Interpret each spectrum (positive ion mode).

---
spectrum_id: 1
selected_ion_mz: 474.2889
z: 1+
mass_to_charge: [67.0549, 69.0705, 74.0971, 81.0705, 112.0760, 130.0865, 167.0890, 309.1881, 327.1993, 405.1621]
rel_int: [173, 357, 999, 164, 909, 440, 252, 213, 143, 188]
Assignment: Tentative formulas, best first: C24H44NO6S+ (score 0.75, explains 83%). Assuming C24H44NO6S+: fragment formulas: 327.1993 C18H31O3S+, 167.0890 C10H15S+, 130.0865 C6H12NO2+, 112.0760 C6H10NO+, 81.0705 C6H9+, 74.0971 C4H12N+, 69.0705 C5H9+, 67.0549 C5H7+. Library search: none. RT 9.2 min.

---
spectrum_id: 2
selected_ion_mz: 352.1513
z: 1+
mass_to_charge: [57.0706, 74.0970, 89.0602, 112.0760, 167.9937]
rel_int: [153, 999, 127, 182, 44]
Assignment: Fragments with one fitting formula: 112.0760 C6H10NO+, 89.0602 C4H9O2+, 74.0970 C4H12N+. Tentative formulas, best first: C16H22N3O6+ (score 0.09, explains 73%). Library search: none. RT 9.2 min.

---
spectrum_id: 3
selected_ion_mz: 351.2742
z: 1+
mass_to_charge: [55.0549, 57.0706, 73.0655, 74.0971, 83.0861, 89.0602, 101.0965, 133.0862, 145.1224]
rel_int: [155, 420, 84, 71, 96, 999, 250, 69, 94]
annotation: ["C4H7+", "C4H9+", "C4H9O+", null, "C6H11+", "C4H9O2+", "C6H13O+", "C6H13O3+", "C8H17O2+"]
Assignment: [M+H]+ of C18H38O6; a weak lead is CCCCOCCOCCOCCOCCOCCOCCCC or something close to it. Class: Organooxygen compounds. Estimated probability 0.51. RT 9.2 min.
Ranked candidates for C18H38O6 [M+H]+: CCCCOCCOCCOCCOCCOCCOCCCC: 0.42; none of these: 0.58

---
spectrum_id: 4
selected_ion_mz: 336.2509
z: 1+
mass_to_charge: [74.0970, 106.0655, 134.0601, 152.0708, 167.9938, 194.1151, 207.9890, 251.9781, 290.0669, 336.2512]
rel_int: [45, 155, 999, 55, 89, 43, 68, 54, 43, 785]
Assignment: The ion is C18H35NNaO3+. Another ion of the same compound would help confirm this. RT 9.2 min.

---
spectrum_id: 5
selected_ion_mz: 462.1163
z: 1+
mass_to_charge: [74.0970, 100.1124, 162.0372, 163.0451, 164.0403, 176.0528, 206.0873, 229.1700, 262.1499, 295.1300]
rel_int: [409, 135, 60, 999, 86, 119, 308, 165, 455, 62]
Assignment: Fragments with one fitting formula: 100.1124 C6H14N+, 74.0970 C4H12N+. No confident formula. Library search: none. RT 9.2 min.

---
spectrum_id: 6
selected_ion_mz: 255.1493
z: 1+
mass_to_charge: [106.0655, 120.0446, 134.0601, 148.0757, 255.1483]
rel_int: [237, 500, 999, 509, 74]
annotation: ["C7H8N+ (C9H11NO lost)", "C7H6NO+ (C9H13N lost)", "C8H8NO+ (C8H11N lost)", "C9H10NO+ (C7H9N lost)", "precursor"]
Assignment: Tentatively 1-Ethyl-3-methyldiphenylurea, CCN(C(=O)N(C)c1ccccc1)c1ccccc1 (C16H18N2O, [M+H]+). Estimated probability 0.57. RT 9.1 min.
Ranked candidates for C16H18N2O [M+H]+: 1-Ethyl-3-methyldiphenylurea, CCN(C(=O)N(C)c1ccccc1)c1ccccc1: 0.57; none of these: 0.43

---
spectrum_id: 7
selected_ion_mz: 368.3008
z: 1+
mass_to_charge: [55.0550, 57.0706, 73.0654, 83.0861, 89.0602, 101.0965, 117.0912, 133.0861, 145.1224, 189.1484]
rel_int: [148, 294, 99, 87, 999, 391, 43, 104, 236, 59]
annotation: ["C4H7+", "C4H9+", "C4H9O+", "C6H11+", "C4H9O2+", "C6H13O+", "C6H13O2+", "C6H13O3+", "C8H17O2+", "C10H21O3+ (C8H21NO3 lost)"]
Assignment: Tentatively CCCCOCCOCCOCCOCCOCCOCCCC (C18H38O6, [M+NH4]+). Estimated probability 0.68. RT 9.2 min.
Ranked candidates for C18H38O6 [M+NH4]+: CCCCOCCOCCOCCOCCOCCOCCCC: 0.68; none of these: 0.32

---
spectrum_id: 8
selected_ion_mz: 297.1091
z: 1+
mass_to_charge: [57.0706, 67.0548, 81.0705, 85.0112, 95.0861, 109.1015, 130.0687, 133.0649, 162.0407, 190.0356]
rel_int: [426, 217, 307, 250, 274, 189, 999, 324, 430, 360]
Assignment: Fragments with one fitting formula: 133.0649 C9H9O+, 109.1015 C8H13+, 95.0861 C7H11+, 81.0705 C6H9+, 67.0548 C5H7+. No confident formula. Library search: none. RT 9.1 min.

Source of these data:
Acquired on: Q Exactive HF
Study design: Exo-metabolomics of culture supernatant from iron oxidizing bacteria, compared with medium blanks. Supernatants were solid phase extracted and analysed by untargeted LC-MS/MS.
Preparation in this study: Culture supernatant extracted by solid phase extraction (PPL); untargeted LC-MS/MS on Q Exactive HF.
Extract: solid phase extraction (PPL)
Material: culture supernatant
Study: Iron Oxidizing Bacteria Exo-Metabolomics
Keywords: Non-targeted Metabolomics, Iron Oxidizing Bacteria, Exo-Metabolome
